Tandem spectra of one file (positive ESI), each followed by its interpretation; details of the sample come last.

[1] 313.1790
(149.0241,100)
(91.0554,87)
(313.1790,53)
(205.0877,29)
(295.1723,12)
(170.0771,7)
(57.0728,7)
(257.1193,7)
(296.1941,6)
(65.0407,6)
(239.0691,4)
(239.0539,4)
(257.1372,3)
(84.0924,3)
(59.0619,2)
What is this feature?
Likely formula C20H24O3 ([M+H]+, ion C20H25O3+). (p = 0.78). Eluted at 217 s.
Peaks: 91.0554: C7H7+ | 149.0241: C8H5O3+ | 205.0877: C12H13O3+ | 257.1193: C16H17O3+ (C4H8 lost) | 313.1790: C20H25O3+ precursor

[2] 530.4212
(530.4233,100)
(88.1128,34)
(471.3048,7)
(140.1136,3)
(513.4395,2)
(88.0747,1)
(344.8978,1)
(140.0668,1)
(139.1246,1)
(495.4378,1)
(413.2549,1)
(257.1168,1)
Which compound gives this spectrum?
By mass alone: 88.1128 C5H14N+. Formula candidates: C33H56NO4+ 0.13. Eluted at 218 s.

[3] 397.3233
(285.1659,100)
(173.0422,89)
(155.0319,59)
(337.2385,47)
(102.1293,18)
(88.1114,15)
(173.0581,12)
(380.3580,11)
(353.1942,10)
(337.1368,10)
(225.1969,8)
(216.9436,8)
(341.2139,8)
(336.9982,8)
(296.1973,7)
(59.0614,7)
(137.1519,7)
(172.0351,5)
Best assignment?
By mass alone: 88.1114 C5H14N+, 59.0614 C2H7N2+. Eluted at 222 s.

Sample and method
Source: Mus musculus
Genotype: db/db
Enos background: +/+
Health: diabetic
Material: plasma
Dataset: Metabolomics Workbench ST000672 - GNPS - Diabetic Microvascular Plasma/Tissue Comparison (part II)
